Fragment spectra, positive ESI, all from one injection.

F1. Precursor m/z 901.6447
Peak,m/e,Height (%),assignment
1,87.0441,5,C4H7O2+
2,89.0597,28,C4H9O2+
3,133.0858,14,
4,311.2937,100,C20H39O2+
5,312.2969,8,
-> Best ion formula, uncertain: C46H93O16+. Retention 8.5 min.
Candidates for C46H92O16 [M+H]+, with the chance of each: CCCCCCCCCCCCCCCCCC(=O)OCCOCCOCCOCCOCCOCCOCCOCCOCCOCCOCCOCCOCCOCCO (0.49) | none of these (0.51)

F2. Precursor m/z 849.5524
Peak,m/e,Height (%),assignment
1,57.0704,16,C4H9+
2,67.0545,21,C5H7+
3,71.0858,26,C5H11+
4,79.0545,17,C6H7+
5,81.0701,31,C6H9+
6,87.0442,43,C4H7O2+
7,89.0597,100,C4H9O2+
8,91.0541,23,C7H7+
9,93.0697,28,C7H9+
10,95.0857,22,C7H11+
11,121.1014,23,C9H13+
12,131.0854,24,C10H11+
13,133.0860,56,
14,849.5557,77,precursor
-> Likely formula C42H82O15 ([M+Na]+, ion C42H82NaO15+). This scan alone may not settle the call. Retention 8.5 min.
Candidates for C42H82O15 [M+Na]+, with the chance of each: CCCCCCCCCCCCCCCCCC(=O)OCCOCCOCCOCCOCCOCCOCCOCCOCCOCCOCCOCC(=O)O (0.39) | none of these (0.61)

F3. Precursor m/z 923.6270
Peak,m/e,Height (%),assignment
1,81.0703,5,C6H9+
2,87.0441,8,C4H7O2+
3,89.0599,25,C4H9O2+
4,91.0541,6,C7H7+
5,93.0696,6,C7H9+
6,133.0863,7,
7,311.2933,7,C20H39O2+
8,312.2968,16,
9,313.3006,13,
10,314.3016,5,
11,639.3572,7,C28H56NaO14+
12,777.8617,5,
13,819.2582,4,
14,923.6273,100,precursor
-> Tentatively CCCCCCCCCCCCCCCCCC(=O)OCCOCCOCCOCCOCCOCCOCCOCCOCCOCCOCCOCCOCCOCCO or a related isomer (C46H92O16, [M+Na]+). Another ion of the same compound would help confirm this. Retention 8.5 min.

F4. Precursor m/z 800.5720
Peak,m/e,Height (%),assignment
1,87.0441,5,C4H7O2+
2,89.0597,11,C4H9O2+
3,103.0390,21,C4H7O3+
4,133.0859,6,
5,311.2939,100,C20H39O2+
6,312.2971,8,
-> [M+NH4]+ of C40H78O14; probably CCCCCCCCCCCCCCCCCC(=O)OCCOCCOCCOCCOCCOCCOCCOCCOCCOCCOCC(=O)O or a near isomer. Retention 8.5 min.
Candidates for C40H78O14 [M+NH4]+, with the chance of each: CCCCCCCCCCCCCCCCCC(=O)OCCOCCOCCOCCOCCOCCOCCOCCOCCOCCOCC(=O)O (0.74) | none of these (0.26)

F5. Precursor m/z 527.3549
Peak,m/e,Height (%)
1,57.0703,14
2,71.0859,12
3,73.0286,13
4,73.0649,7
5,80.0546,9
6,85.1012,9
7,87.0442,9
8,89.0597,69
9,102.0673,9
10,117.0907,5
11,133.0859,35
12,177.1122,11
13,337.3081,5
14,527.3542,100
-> Fragments with one fitting formula: 89.0597 C4H9O2+, 87.0442 C4H7O2+, 85.1012 C6H13+, 73.0649 C4H9O+, 73.0286 C3H5O2+, 71.0859 C5H11+, 57.0703 C4H9+. Formula candidates: C27H52NaO8+ (score 0.20, explains 93%); C29H51O8+ (score 0.12, explains 89%). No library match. Retention 8.5 min.

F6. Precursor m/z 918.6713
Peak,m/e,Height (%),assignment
1,87.0441,6,C4H7O2+
2,89.0597,29,C4H9O2+
3,133.0859,17,
4,177.1121,4,C8H17O4+
5,311.2937,100,C20H39O2+
6,312.2972,7,
-> [M+NH4]+ of C46H92O16; probably CCCCCCCCCCCCCCCCCC(=O)OCCOCCOCCOCCOCCOCCOCCOCCOCCOCCOCCOCCOCCOCCO or a near isomer. Retention 8.5 min.
Candidates for C46H92O16 [M+NH4]+, with the chance of each: CCCCCCCCCCCCCCCCCC(=O)OCCOCCOCCOCCOCCOCCOCCOCCOCCOCCOCCOCCOCCOCCO (0.70) | none of these (0.30)

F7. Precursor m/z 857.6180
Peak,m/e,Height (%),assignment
1,89.0597,24,C4H9O2+
2,133.0859,12,
3,311.2937,100,C20H39O2+
4,312.2970,7,
-> Best ion formula, uncertain: C44H89O15+. Retention 8.5 min.

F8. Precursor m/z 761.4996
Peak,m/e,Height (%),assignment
1,57.0703,17,C4H9+
2,59.0496,30,C3H7O+
3,71.0858,21,C5H11+
4,73.0286,11,C3H5O2+
5,73.0651,13,C4H9O+
6,85.1012,13,C6H13+
7,87.0442,26,C4H7O2+
8,89.0597,100,C4H9O2+
9,117.0911,14,C6H13O2+
10,133.0859,46,
11,148.0039,20,
12,177.1123,16,C8H17O4+
13,451.2139,9,C18H36NaO11+
14,761.5024,77,precursor
-> Tentatively CCCCCCCCCCCCCCCCCC(=O)OCCOCCOCCOCCOCCOCCOCCOCCOCCOCC(=O)O or a related isomer (C38H74O13, [M+Na]+). This scan alone may not settle the call. Retention 8.5 min.
Candidates for C38H74O13 [M+Na]+, with the chance of each: CCCCCCCCCCCCCCCCCC(=O)OCCOCCOCCOCCOCCOCCOCCOCCOCCOCC(=O)O (0.51) | none of these (0.49)

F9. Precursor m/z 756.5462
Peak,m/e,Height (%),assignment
1,87.0441,5,C4H7O2+
2,89.0597,11,C4H9O2+
3,103.0390,18,C4H7O3+
4,133.0859,6,
5,311.2939,100,C20H39O2+
6,312.2972,9,
-> [M+NH4]+ of C38H74O13; probably CCCCCCCCCCCCCCCCCC(=O)OCCOCCOCCOCCOCCOCCOCCOCCOCCOCC(=O)O or a near isomer. Retention 8.5 min.
Candidates for C38H74O13 [M+NH4]+, with the chance of each: CCCCCCCCCCCCCCCCCC(=O)OCCOCCOCCOCCOCCOCCOCCOCCOCCOCC(=O)O (0.74) | none of these (0.26)

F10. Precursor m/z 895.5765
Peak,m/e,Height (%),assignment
1,59.0495,20,C3H7O+
2,67.0544,27,C5H7+
3,79.0544,25,C6H7+
4,81.0701,36,C6H9+
5,87.0441,49,C4H7O2+
6,89.0597,100,C4H9O2+
7,91.0541,27,C7H7+
8,93.0698,26,C7H9+
9,95.0854,28,C7H11+
10,105.0700,30,C8H9+
11,107.0855,21,C8H11+
12,119.0854,30,C9H11+
13,121.1011,22,C9H13+
14,133.0857,46,
-> Likely formula C44H88O15 ([M+K]+, ion C44H88KO15+). Another ion of the same compound would help confirm this. Retention 8.5 min.

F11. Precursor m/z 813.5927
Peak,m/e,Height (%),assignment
1,89.0597,21,C4H9O2+
2,133.0859,12,
3,311.2938,100,C20H39O2+
4,312.2971,9,
-> Tentatively CCCCCCCCCCCCCCCCCC(=O)OCCOCCOCCOCCOCCOCCOCCOCCOCCOCCOCCOCCO or a related isomer (C42H84O14, [M+H]+). Retention 8.5 min.
Candidates for C42H84O14 [M+H]+, with the chance of each: CCCCCCCCCCCCCCCCCC(=O)OCCOCCOCCOCCOCCOCCOCCOCCOCCOCCOCCOCCO (0.68) | none of these (0.32)

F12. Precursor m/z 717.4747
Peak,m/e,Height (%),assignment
1,57.0704,4,C4H9+
2,59.0496,16,C3H7O+
3,71.0859,4,C5H11+
4,73.0651,3,C4H9O+
5,81.0701,3,C6H9+
6,87.0441,5,C4H7O2+
7,89.0598,18,C4H9O2+
8,117.0910,6,C6H13O2+
9,133.0859,9,
10,177.1120,3,C8H17O4+
11,407.1885,12,C16H32NaO10+
12,451.2140,4,C18H36NaO11+
13,659.4704,8,
14,717.4762,100,precursor
-> Tentatively CCCCCCCCCCCCCCCCCC(=O)OCCOCCOCCOCCOCCOCCOCCOCCOCC(=O)O or a related isomer (C36H70O12, [M+Na]+). Retention 8.5 min.
Candidates for C36H70O12 [M+Na]+, with the chance of each: CCCCCCCCCCCCCCCCCC(=O)OCCOCCOCCOCCOCCOCCOCCOCCOCC(=O)O (0.68) | none of these (0.32)

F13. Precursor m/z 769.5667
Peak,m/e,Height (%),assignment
1,89.0597,19,C4H9O2+
2,133.0858,11,
3,311.2937,100,C20H39O2+
4,312.2969,9,
-> Tentatively CCCCCCCCCCCCCCCCCC(=O)OCCOCCOCCOCCOCCOCCOCCOCCOCCOCCOCCO or a related isomer (C40H80O13, [M+H]+). Retention 8.5 min.
Candidates for C40H80O13 [M+H]+, with the chance of each: CCCCCCCCCCCCCCCCCC(=O)OCCOCCOCCOCCOCCOCCOCCOCCOCCOCCOCCO (0.67) | none of these (0.33)

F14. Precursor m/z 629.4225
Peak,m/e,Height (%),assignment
1,89.0598,1,C4H9O2+
2,305.1562,3,C12H26NaO7+
3,319.1363,3,C12H24NaO8+
4,345.1521,1,C14H26NaO8+
5,363.1626,19,C14H28NaO9+
6,364.1671,1,
7,571.4178,9,
8,572.4206,1,
9,629.4238,100,precursor
-> Tentatively CCCCCCCCCCCCCCCCCC(=O)OCCOCCOCCOCCOCCOCCOCC(=O)O or a related isomer (C32H62O10, [M+Na]+). Retention 8.5 min.
Candidates for C32H62O10 [M+Na]+, with the chance of each: CCCCCCCCCCCCCCCCCC(=O)OCCOCCOCCOCCOCCOCCOCC(=O)O (0.51) | none of these (0.49)

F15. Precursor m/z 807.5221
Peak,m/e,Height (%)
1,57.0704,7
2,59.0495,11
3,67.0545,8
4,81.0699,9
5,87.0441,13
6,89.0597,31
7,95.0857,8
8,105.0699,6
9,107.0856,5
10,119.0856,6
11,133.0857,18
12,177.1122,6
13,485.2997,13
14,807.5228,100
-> Fragments with one fitting formula: 119.0856 C9H11+, 107.0856 C8H11+, 105.0699 C8H9+, 95.0857 C7H11+, 89.0597 C4H9O2+, 87.0441 C4H7O2+, 81.0699 C6H9+, 67.0545 C5H7+, 59.0495 C3H7O+, 57.0704 C4H9+. No formula scored well. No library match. Retention 8.5 min.

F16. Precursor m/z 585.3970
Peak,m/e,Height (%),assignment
1,261.1310,4,C10H22NaO6+
2,275.1100,2,C10H20NaO7+
3,299.1393,2,
4,319.1362,38,C12H24NaO8+
5,527.3914,6,C28H56NaO7+ loss of C2H2O2
6,585.3978,100,precursor
-> [M+Na]+ of C30H58O9; probably CCCCCCCCCCCCCCCCCC(=O)OCCOCCOCCOCCOCCOCC(=O)O or a near isomer. Likely class: Carboxylic acids and derivatives. Retention 8.6 min.
Candidates for C30H58O9 [M+Na]+, with the chance of each: CCCCCCCCCCCCCCCCCC(=O)OCCOCCOCCOCCOCCOCC(=O)O (0.70) | none of these (0.30)

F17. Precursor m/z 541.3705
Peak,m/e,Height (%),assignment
1,275.1098,30,C10H20NaO7+
2,483.3653,3,C26H52NaO6+ loss of C2H2O2
3,541.3712,100,precursor
-> [M+Na]+ of C28H54O8; probably CCCCCCCCCCCCCCCCCC(=O)OCCOCCOCCOCCOCC(=O)O or a near isomer. Retention 8.6 min.
Candidates for C28H54O8 [M+Na]+, with the chance of each: CCCCCCCCCCCCCCCCCC(=O)OCCOCCOCCOCCOCC(=O)O (0.79) | none of these (0.21)

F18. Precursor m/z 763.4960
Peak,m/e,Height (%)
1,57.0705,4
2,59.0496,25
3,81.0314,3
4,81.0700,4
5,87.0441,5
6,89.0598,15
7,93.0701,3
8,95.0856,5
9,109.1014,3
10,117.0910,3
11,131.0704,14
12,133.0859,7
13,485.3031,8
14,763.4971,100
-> Fragments with one fitting formula: 131.0704 C6H11O3+, 117.0910 C6H13O2+, 109.1014 C8H13+, 95.0856 C7H11+, 93.0701 C7H9+, 89.0598 C4H9O2+, 87.0441 C4H7O2+, 81.0700 C6H9+, 59.0496 C3H7O+, 57.0705 C4H9+. No formula scored well. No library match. Retention 8.6 min.

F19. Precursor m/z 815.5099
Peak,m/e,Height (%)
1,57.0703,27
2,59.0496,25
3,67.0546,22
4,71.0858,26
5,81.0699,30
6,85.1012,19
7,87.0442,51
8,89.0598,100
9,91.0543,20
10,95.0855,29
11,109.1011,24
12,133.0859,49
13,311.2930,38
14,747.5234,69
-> Fragments with one fitting formula: 109.1011 C8H13+, 95.0855 C7H11+, 91.0543 C7H7+, 89.0598 C4H9O2+, 87.0442 C4H7O2+, 85.1012 C6H13+, 81.0699 C6H9+, 71.0858 C5H11+, 67.0546 C5H7+, 59.0496 C3H7O+, 57.0703 C4H9+. No formula scored well. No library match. Retention 8.6 min.

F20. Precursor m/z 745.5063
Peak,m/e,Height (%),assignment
1,57.0705,2,C4H9+
2,59.0497,5,C3H7O+
3,67.0547,2,C5H7+
4,71.0859,2,C5H11+
5,81.0702,2,C6H9+
6,87.0440,3,C4H7O2+
7,89.0598,11,C4H9O2+
8,95.0856,2,C7H11+
9,133.0861,5,
10,311.2942,11,C20H39O2+
11,312.2975,14,
12,313.3000,8,
13,545.3313,2,C26H50NaO10+
14,745.5082,100,precursor
-> Best ion formula, uncertain: C38H74NaO12+. Retention 8.6 min.
Candidates for C38H74O12 [M+Na]+, with the chance of each: CCCCCCCCCCCC(=O)OCCOCCOCCOCCOCCOCCOCCOCCOCCOC(=O)CCCCCCC (0.53) | none of these (0.47)

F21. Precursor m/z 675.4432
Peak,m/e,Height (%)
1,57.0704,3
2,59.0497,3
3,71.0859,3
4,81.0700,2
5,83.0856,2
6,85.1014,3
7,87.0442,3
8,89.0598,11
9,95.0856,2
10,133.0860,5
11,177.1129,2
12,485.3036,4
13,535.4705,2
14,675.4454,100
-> Fragments with one fitting formula: 95.0856 C7H11+, 89.0598 C4H9O2+, 87.0442 C4H7O2+, 85.1014 C6H13+, 83.0856 C6H11+, 81.0700 C6H9+, 71.0859 C5H11+, 59.0497 C3H7O+, 57.0704 C4H9+. No formula scored well. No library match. Retention 8.6 min.

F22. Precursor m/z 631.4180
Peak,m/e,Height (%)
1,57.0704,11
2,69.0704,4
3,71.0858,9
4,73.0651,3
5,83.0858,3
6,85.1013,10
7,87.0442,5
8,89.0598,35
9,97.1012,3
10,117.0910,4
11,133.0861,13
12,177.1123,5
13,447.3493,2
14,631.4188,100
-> Fragments with one fitting formula: 117.0910 C6H13O2+, 97.1012 C7H13+, 89.0598 C4H9O2+, 87.0442 C4H7O2+, 85.1013 C6H13+, 83.0858 C6H11+, 73.0651 C4H9O+, 71.0858 C5H11+, 69.0704 C5H9+, 57.0704 C4H9+. No formula scored well. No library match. Retention 8.6 min.

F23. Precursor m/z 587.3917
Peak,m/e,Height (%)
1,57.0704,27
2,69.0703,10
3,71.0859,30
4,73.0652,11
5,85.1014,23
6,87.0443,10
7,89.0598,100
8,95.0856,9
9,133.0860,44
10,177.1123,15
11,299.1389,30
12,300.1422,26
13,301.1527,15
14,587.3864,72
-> Fragments with one fitting formula: 95.0856 C7H11+, 89.0598 C4H9O2+, 87.0443 C4H7O2+, 85.1014 C6H13+, 73.0652 C4H9O+, 71.0859 C5H11+, 69.0703 C5H9+, 57.0704 C4H9+. Formula candidates: C30H55N2O9+ (score 0.08, explains 96%). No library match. Retention 8.7 min.

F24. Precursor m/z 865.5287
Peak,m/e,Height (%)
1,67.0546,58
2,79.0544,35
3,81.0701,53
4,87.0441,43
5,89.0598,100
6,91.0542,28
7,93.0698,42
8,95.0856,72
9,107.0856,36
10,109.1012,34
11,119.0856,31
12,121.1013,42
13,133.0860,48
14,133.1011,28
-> Fragments with one fitting formula: 121.1013 C9H13+, 119.0856 C9H11+, 109.1012 C8H13+, 107.0856 C8H11+, 95.0856 C7H11+, 93.0698 C7H9+, 91.0542 C7H7+, 89.0598 C4H9O2+, 87.0441 C4H7O2+, 81.0701 C6H9+, 79.0544 C6H7+, 67.0546 C5H7+. No formula scored well. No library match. Retention 8.7 min.

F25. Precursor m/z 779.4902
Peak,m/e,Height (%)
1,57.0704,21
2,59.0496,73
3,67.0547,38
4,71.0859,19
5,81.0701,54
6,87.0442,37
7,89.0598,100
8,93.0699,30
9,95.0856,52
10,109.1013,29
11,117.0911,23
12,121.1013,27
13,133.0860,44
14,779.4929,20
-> Fragments with one fitting formula: 121.1013 C9H13+, 117.0911 C6H13O2+, 109.1013 C8H13+, 95.0856 C7H11+, 93.0699 C7H9+, 89.0598 C4H9O2+, 87.0442 C4H7O2+, 81.0701 C6H9+, 71.0859 C5H11+, 67.0547 C5H7+, 59.0496 C3H7O+, 57.0704 C4H9+. No formula scored well. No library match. Retention 8.7 min.

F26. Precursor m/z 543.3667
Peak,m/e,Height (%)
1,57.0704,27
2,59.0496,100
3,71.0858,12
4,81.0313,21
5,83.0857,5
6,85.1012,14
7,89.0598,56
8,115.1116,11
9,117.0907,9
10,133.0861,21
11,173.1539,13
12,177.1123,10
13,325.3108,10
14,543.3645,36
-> Fragments with one fitting formula: 173.1539 C10H21O2+, 115.1116 C7H15O+, 89.0598 C4H9O2+, 85.1012 C6H13+, 71.0858 C5H11+, 59.0496 C3H7O+, 57.0704 C4H9+. No formula scored well. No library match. Retention 8.7 min.

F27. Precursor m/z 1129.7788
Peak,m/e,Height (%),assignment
1,59.0496,97,C3H7O+
2,67.0546,38,C5H7+
3,79.0543,40,C6H7+
4,81.0700,48,C6H9+
5,87.0441,48,C4H7O2+
6,89.0598,100,C4H9O2+
7,91.0541,48,C7H7+
8,93.0700,42,C7H9+
9,95.0856,51,C7H11+
10,105.0700,35,C8H9+
11,107.0854,34,C8H11+
12,119.0857,37,C9H11+
13,121.1013,38,C9H13+
14,133.0859,51,
-> Likely formula C56H114O20 ([M+Na]+, ion C56H114NaO20+). Another ion of the same compound would help confirm this. Retention 8.7 min.

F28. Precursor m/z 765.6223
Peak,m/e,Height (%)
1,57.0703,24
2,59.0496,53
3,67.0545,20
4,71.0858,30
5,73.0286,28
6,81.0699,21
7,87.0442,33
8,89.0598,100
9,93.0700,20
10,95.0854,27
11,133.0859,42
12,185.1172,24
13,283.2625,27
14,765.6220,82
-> Fragments with one fitting formula: 95.0854 C7H11+, 93.0700 C7H9+, 89.0598 C4H9O2+, 87.0442 C4H7O2+, 81.0699 C6H9+, 73.0286 C3H5O2+, 71.0858 C5H11+, 67.0545 C5H7+, 59.0496 C3H7O+, 57.0703 C4H9+. No formula scored well. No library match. Retention 8.7 min.

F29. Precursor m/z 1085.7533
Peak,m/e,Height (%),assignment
1,67.0545,34,C5H7+
2,71.0857,25,C5H11+
3,79.0543,44,C6H7+
4,81.0701,40,C6H9+
5,87.0441,56,C4H7O2+
6,89.0597,100,C4H9O2+
7,91.0541,45,C7H7+
8,93.0697,29,C7H9+
9,95.0856,37,C7H11+
10,105.0698,26,C8H9+
11,107.0857,29,C8H11+
12,119.0854,31,C9H11+
13,131.0853,27,C10H11+
14,133.0858,46,
-> Tentatively CCCCCCCCCCCCCCCCCCOCCOCCOCCOCCOCCOCCOCCOCCOCCOCCOCCOCCOCCOCCOCCOCCOCCOCCO or a related isomer (C54H110O19, [M+Na]+). Another ion of the same compound would help confirm this. Retention 8.7 min.

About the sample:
Species: Homo sapiens
Acquired on: Q Exactive
Study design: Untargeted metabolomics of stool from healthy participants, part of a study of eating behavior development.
Extract: ethanol-water (9:1)
Material: stool
Method: C18 RP-UHPLC, Q Exactive, positive mode
Clinical group: healthy
Title: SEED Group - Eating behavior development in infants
